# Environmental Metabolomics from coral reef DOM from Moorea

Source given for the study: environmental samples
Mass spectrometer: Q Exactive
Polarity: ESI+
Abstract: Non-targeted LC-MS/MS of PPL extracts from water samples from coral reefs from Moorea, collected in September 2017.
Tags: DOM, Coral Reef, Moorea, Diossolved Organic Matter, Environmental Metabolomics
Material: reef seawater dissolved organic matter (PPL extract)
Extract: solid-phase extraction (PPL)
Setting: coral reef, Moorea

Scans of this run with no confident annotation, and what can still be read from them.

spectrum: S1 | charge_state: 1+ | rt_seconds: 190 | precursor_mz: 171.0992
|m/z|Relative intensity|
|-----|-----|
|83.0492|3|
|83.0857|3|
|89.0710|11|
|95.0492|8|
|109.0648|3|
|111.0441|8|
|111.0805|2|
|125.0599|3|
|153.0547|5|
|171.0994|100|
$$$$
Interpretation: Composition C7H16NaO3+; not identified further. Another ion of the same compound would help confirm this.

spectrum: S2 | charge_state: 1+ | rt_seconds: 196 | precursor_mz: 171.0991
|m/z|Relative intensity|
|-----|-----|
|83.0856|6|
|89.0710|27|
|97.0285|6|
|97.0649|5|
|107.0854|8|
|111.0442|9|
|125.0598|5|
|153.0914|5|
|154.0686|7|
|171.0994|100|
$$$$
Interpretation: Composition C7H16NaO3+; not identified further. Another ion of the same compound would help confirm this.

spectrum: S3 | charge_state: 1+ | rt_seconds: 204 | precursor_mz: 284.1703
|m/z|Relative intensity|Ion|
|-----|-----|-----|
|87.0441|3||
|89.0598|21|C4H9O2+|
|103.0392|3||
|107.0492|5|C7H7O+|
|117.0546|100|C5H9O3+|
|131.0700|3||
|133.0860|18|C6H13O3+|
|161.0809|6||
|207.1230|3||
|267.1440|23|C11H23O7+ (NH3 lost)|
$$$$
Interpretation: [M+NH4]+ of C11H22O7; best candidate, uncertain: COC(=O)COCCOCCOCCOCCO. Class: Carboxylic acids and derivatives.
Possible structures for C11H22O7 [M+NH4]+ (probability): COC(=O)COCCOCCOCCOCCO: 69%; none of these: 31%

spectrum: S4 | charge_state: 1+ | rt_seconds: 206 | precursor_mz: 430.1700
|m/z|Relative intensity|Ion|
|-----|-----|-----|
|119.0703|45|C5H11O3+|
|141.0546|52|C7H9O3+|
|205.1069|54|C9H17O5+|
|210.1126|100|C11H16NO3+|
|331.1176|58|C18H19O6+ (CH9NO4 lost)|
|349.1285|56|C18H21O7+ (CH7NO3 lost)|
|359.1124|40|C19H19O7+ (H9NO3 lost)|
|367.1410|42||
|377.1232|74|C19H21O8+ (2 H2O + NH3 lost)|
|395.1354|97||
$$$$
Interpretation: Ion formula probably C19H28NO10+. This scan alone may not settle the call.

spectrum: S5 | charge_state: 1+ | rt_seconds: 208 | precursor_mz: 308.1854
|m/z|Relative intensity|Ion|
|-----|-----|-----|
|98.0964|1|C6H12N+|
|152.0704|2|C8H10NO2+|
|262.1056|1||
|262.1792|2||
|272.1650|2|C17H22NO2+ (2 H2O lost)|
|290.1030|3||
|290.1396|4||
|290.1747|7|C17H24NO3+ (H2O lost)|
|291.1332|3||
|308.1852|100|C17H26NO4+ (precursor)|
$$$$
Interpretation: Composition C17H26NO4+; not identified further. This scan alone may not settle the call.

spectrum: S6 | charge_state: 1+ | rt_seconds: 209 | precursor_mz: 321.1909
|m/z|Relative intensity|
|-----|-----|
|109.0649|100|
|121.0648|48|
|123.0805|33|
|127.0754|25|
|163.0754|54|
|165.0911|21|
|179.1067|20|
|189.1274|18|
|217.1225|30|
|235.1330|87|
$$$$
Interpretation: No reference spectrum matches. Tentative formulas, best first: C15H29O7+ (score 0.73, explains 88%). If right, neutral C15H28O7, [M+H]+. Assuming C15H29O7+: peaks explained: 235.1330 C14H19O3+, 217.1225 C14H17O2+, 189.1274 C13H17O+, 165.0911 C10H13O2+, 163.0754 C10H11O2+, 127.0754 C7H11O2+, 123.0805 C8H11O+, 121.0648 C8H9O+, 109.0649 C7H9O+.

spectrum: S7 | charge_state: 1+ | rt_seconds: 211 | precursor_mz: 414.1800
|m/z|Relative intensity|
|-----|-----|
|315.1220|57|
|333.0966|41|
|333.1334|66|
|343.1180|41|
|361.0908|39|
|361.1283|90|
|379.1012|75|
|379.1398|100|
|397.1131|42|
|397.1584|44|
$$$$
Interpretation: Likely metal adduct ion.

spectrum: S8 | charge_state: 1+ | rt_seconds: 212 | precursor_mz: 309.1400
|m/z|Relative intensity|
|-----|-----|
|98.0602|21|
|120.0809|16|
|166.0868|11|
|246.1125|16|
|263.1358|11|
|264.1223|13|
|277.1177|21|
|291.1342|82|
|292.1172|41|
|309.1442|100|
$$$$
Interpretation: Probably not a sample metabolite as such: calcium adduct ion, CaC10H27N3O3S+.
